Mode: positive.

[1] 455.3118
strong (>30%): 455.313 [C27H44NaO4+ precursor]
weak (<5%): 69.070 [C5H9+] 76.040 81.070 [C6H9+] 82.078 89.060 97.065 [C6H9O+] 97.101 [C7H13+] 99.044 [C5H7O2+] 123.042 [C5H8NaO2+] 133.086 137.057 [C6H10NaO2+] 149.096 [C10H13O+] 199.148 [C15H19+] 201.123 220.940 239.149 258.917 431.170
Best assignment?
Ion formula probably C27H44NaO4+. This ion alone may not settle the call. tR 4.8 min.

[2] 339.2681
strong (>30%): 259.169 321.258 [C24H33+ loss of H2O] 339.268 [C24H35O+ precursor]
medium (5-30%): 57.070 [C4H9+] 81.070 [C6H9+] 85.065 [C5H9O+] 93.070 [C7H9+] 95.086 [C7H11+] 97.065 [C6H9O+] 107.086 [C8H11+] 109.101 [C8H13+] 121.101 [C9H13+] 133.101 [C10H13+] 135.117 [C10H15+] 145.102 [C11H13+] 147.117 [C11H15+] 159.117 [C12H15+] 171.117 [C13H15+] 173.133 [C13H17+] 175.148 [C13H19+] 187.148 [C14H19+] 213.164 [C16H21+] 241.195 [C18H25+ loss of C6H10O] 260.172 265.195 [C20H25+ loss of C4H10O] 281.226 [C21H29+ loss of C3H6O] 295.242 [C22H31+ loss of C2H4O] 322.261
What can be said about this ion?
Ion formula probably C24H35O+. tR 4.9 min.

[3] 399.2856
strong (>30%): 145.061 [C5H9N2O3+] 296.295 [C19H38NO+]
medium (5-30%): 64.978 69.070 [C5H9+] 71.086 [C5H11+] 80.948 81.070 [C6H9+] 85.101 [C6H13+] 91.887 91.890 93.990 97.065 [C6H9O+] 97.102 [C7H13+] 111.044 [C6H7O2+] 115.037 116.035 [C4H6NO3+] 117.151 128.954 135.117 [C10H15+] 191.059 194.936 202.886 276.179 297.298 333.382 355.103 381.273 383.815
Annotation?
Ion formula probably C21H39N2O5+. tR 5.2 min.

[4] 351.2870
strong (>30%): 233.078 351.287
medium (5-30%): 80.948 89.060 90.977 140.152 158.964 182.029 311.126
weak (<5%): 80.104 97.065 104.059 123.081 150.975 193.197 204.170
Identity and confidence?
Ion formula probably C20H40NaO3+. This ion alone may not settle the call. Much of the strong signal is not assigned to this ion. tR 5.2 min.

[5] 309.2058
strong (>30%): 193.123 [C12H17O2+]
medium (5-30%): 55.055 [C4H7+] 57.070 [C4H9+] 60.045 67.055 [C5H7+] 69.070 [C5H9+] 71.086 [C5H11+] 81.070 [C6H9+] 83.086 [C6H11+] 89.060 90.977 95.086 [C7H11+] 97.101 [C7H13+] 99.081 [C6H11O+] 125.097 [C8H13O+] 165.091 [C10H13O2+] 194.126 268.300 291.195 [C18H27O3+ loss of H2O] 293.211
weak (<5%): 85.101 [C6H13+] 98.984 109.065 [C7H9O+] 111.117 [C8H15+] 131.879 151.097 [C6H15O4+] 151.112 [C10H15O+] 245.190 [C17H25O+ loss of CH2O2 + H2O]
Identity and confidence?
C18H29O4+; most likely C18H28O4 as [M+H]+. No structure assigned. tR 5.3 min.

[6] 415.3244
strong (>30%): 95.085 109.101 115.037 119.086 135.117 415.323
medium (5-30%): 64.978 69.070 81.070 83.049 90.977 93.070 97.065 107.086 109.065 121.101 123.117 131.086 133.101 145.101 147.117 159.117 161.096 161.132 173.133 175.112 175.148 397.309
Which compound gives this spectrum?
By mass alone: 173.133 C13H17+, 161.132 C12H17+, 159.117 C12H15+, 147.117 C11H15+, 145.101 C11H13+, 135.117 C10H15+, 133.101 C10H13+, 131.086 C10H11+, 123.117 C9H15+, 121.101 C9H13+, 119.086 C9H11+, 109.101 C8H13+, 109.065 C7H9O+, 107.086 C8H11+, 97.065 C6H9O+, 95.085 C7H11+, 93.070 C7H9+, 83.049 C5H7O+, 81.070 C6H9+, 69.070 C5H9+. tR 5.4 min.

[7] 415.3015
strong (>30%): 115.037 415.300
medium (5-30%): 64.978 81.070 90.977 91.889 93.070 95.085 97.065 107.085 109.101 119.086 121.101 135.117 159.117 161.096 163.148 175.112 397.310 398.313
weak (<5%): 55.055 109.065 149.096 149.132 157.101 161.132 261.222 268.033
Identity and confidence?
By mass alone: 163.148 C12H19+, 161.132 C12H17+, 159.117 C12H15+, 157.101 C12H13+, 149.132 C11H17+, 149.096 C10H13O+, 135.117 C10H15+, 121.101 C9H13+, 119.086 C9H11+, 109.101 C8H13+, 109.065 C7H9O+, 107.085 C8H11+, 97.065 C6H9O+, 95.085 C7H11+, 93.070 C7H9+, 81.070 C6H9+, 55.055 C4H7+. tR 5.4 min.

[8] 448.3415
strong (>30%): 395.294 [C27H39O2+ loss of 2 H2O + NH3] 413.305 [C27H41O3+ loss of H2O + NH3] 414.308
medium (5-30%): 81.070 [C6H9+] 95.085 [C7H11+] 97.101 [C7H13+] 109.101 [C8H13+] 121.101 [C9H13+] 145.101 [C11H13+] 159.117 [C12H15+] 163.075 [C10H11O2+] 213.164 [C16H21+] 229.159 [C16H21O+] 231.174 [C16H23O+] 253.195 269.190 377.283 [C27H37O+ loss of H9NO3] 396.298 397.309 415.319
weak (<5%): 105.070 125.096 133.101 [C10H13+] 135.117 149.133 [C11H17+] 297.221 309.257 378.287
Annotation?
[M+NH4]+ of C27H42O4; a weak lead is CC(CCCC(C)C1CCC2C3C(O)CC4=CC(=O)CCC4(C)C3CCC12C)C(=O)O or something close to it. Likely class: Steroids and steroid derivatives. tR 5.6 min.
Chance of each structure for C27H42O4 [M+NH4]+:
CC(CCCC(C)C1CCC2C3C(O)CC4=CC(=O)CCC4(C)C3CCC12C)C(=O)O 27%
other 73%

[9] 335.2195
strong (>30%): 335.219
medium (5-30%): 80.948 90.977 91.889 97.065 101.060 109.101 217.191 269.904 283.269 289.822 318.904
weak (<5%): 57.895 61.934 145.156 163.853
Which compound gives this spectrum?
Ion formula probably C18H32NaO4+. This ion alone may not settle the call. tR 5.6 min.

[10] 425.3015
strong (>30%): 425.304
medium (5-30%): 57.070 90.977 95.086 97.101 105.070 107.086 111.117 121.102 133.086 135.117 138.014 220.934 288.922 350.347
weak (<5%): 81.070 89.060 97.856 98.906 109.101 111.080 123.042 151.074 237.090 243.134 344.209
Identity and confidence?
By mass alone: 135.117 C10H15+, 133.086 C6H13O3+, 121.102 C9H13+, 111.117 C8H15+, 109.101 C8H13+, 107.086 C8H11+, 105.070 C8H9+, 97.101 C7H13+, 95.086 C7H11+, 89.060 C4H9O2+, 81.070 C6H9+, 57.070 C4H9+. Commonly read as 133.086 (polyethylene glycol unit), 89.060 (polyethylene glycol unit), though other structures fit. tR 5.6 min.

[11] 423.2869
strong (>30%): 89.060 423.287 [C26H40NaO3+ precursor]
medium (5-30%): 57.034 [C3H5O+] 57.070 [C4H9+] 71.086 [C5H11+] 75.044 [C3H7O2+] 85.101 [C6H13+] 91.889 133.086 149.096 [C10H13O+] 151.075 [C9H11O2+] 177.112 239.149 407.336
weak (<5%): 69.070 [C5H9+] 81.070 [C6H9+] 83.086 [C6H11+] 95.086 [C7H11+] 97.101 [C7H13+] 109.101 [C8H13+] 111.117 [C8H15+] 121.101 [C9H13+] 123.042 [C5H8NaO2+] 149.133 [C11H17+] 151.097 189.127 [C13H17O+] 217.919 313.842
Best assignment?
C26H40NaO3+; most likely C26H40O3 as [M+Na]+. No structure assigned. Likely class: Steroids and steroid derivatives. This ion alone may not settle the call. tR 5.7 min.

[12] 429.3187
strong (>30%): 149.096 [C10H13O+] 429.319 [C22H46NaO6+ precursor]
medium (5-30%): 115.037 [C3H8NaO3+] 150.100
weak (<5%): 69.070 81.070 85.029 95.085 109.101 151.076 189.128 271.206
Which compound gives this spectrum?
C22H46NaO6+; most likely C22H46O6 as [M+Na]+. No structure assigned. tR 5.7 min.

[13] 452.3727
strong (>30%): 399.326 [C27H43O2+ loss of 2 H2O + NH3] 400.328
medium (5-30%): 59.050 [C3H7O+] 69.070 [C5H9+] 81.070 [C6H9+] 89.060 91.889 93.070 [C7H9+] 95.086 [C7H11+] 105.070 [C8H9+] 107.086 [C8H11+] 109.101 [C8H13+] 121.101 [C9H13+] 133.101 [C10H13+] 135.117 [C10H15+] 147.117 [C11H15+] 149.133 [C11H17+] 161.133 [C12H17+] 163.148 [C12H19+] 175.148 [C13H19+] 201.164 [C15H21+] 203.180 [C15H23+] 215.180 [C16H23+] 241.216 [C15H29O2+] 243.211 [C18H27+] 263.200 [C17H27O2+] 318.721 398.706
Annotation?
C27H50NO4+; most likely C27H46O4 as [M+NH4]+. No structure assigned. Likely class: Steroids and steroid derivatives. tR 5.8 min.
Chance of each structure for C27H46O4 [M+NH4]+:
3beta,7beta-Dihydroxy-5beta-cholestan-26-oic acid, CC(CCCC(C)C1CCC2C3C(O)CC4CC(O)CCC4(C)C3CCC12C)C(=O)O 29%
3beta,12alpha-Dihydroxy-5beta-cholestan-26-oic acid, CC(CCCC(C)C1CCC2C3CCC4CC(O)CCC4(C)C3CC(O)C12C)C(=O)O 10%
other 61%

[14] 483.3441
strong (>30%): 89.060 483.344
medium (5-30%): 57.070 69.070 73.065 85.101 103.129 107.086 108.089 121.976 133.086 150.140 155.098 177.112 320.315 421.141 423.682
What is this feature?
Candidate ion formulas, none certain: C24H52O7P+ (score 0.36, explains 74%). By mass alone: 133.086 C6H13O3+, 107.086 C8H11+, 89.060 C4H9O2+, 85.101 C6H13+, 73.065 C4H9O+, 69.070 C5H9+, 57.070 C4H9+. Commonly read as 133.086 (polyethylene glycol unit), 89.060 (polyethylene glycol unit), though other structures fit. tR 5.8 min.

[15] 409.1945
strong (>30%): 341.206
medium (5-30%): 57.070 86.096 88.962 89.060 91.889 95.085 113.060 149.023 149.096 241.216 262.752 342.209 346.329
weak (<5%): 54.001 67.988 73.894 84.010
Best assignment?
Candidate ion formulas, none certain: C18H30N2NaO7+ (score 0.13, explains 60%). By mass alone: 149.096 C10H13O+, 113.060 C6H9O2+, 95.085 C7H11+, 89.060 C4H9O2+, 86.096 C5H12N+, 57.070 C4H9+. tR 5.9 min.

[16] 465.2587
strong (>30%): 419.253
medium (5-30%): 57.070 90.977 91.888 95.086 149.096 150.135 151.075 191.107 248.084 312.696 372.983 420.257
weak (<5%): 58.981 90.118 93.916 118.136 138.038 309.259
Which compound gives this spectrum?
Candidate ion formulas, none certain: C24H37N2O7+ (score 0.81, explains 48%). Top candidate: [M+H]+ of C24H36N2O7. Assuming C24H37N2O7+: peaks explained: 419.253 C23H35N2O5+, 191.107 C12H15O2+, 151.075 C9H11O2+, 149.096 C10H13O+, 95.086 C7H11+, 57.070 C4H9+. Mass differences fit CH2O2 to 419.253. tR 5.9 min.

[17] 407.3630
strong (>30%): 128.107 [C7H14NO+] 145.134 [C7H17N2O+]
medium (5-30%): 57.070 [C4H9+] 69.070 [C5H9+] 71.086 [C5H11+] 85.101 [C6H13+] 86.096 [C5H12N+] 87.044 [C4H7O2+] 89.060 90.977 91.890 95.086 [C7H11+] 103.039 133.086 137.847 163.096 191.091 204.957 209.102 248.835 253.743 257.969 329.198 339.156 340.155 355.262 407.363 [C25H47N2O2+ precursor]
weak (<5%): 59.050 [C3H7O+]
Which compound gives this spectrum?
Ion formula probably C25H47N2O2+. tR 6.0 min.

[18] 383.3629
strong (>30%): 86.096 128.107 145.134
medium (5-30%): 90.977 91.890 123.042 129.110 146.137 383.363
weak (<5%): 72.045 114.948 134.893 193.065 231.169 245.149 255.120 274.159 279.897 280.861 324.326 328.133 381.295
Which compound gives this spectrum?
Candidate ion formulas, none certain: C23H47N2O2+ (score 0.49, explains 49%). By mass alone: 145.134 C7H17N2O+, 128.107 C7H14NO+, 86.096 C5H12N+. Commonly read as 86.096 (leucine or isoleucine immonium), though other structures fit. tR 6.3 min.

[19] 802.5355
strong (>30%): 86.096 [C5H12N+] 146.982 [C2H5NaO4P+]
medium (5-30%): 56.032 67.055 [C5H7+] 81.070 [C6H9+] 93.070 [C7H9+] 95.085 [C7H11+] 104.008 107.086 [C8H11+] 198.156 271.781 287.332 306.690 364.265 451.163 571.549 663.207 696.948 757.925 775.543
Best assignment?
Ion formula probably C44H78NNaO8P+. tR 6.7 min.

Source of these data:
Organism or sample type: Homo sapiens
Instrument: Q Exactive
Study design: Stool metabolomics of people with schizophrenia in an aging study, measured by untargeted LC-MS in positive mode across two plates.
Clinical group: schizophrenia
Material: stool
Method: positive mode, Q Exactive
Title: Schizophrenia and aging study
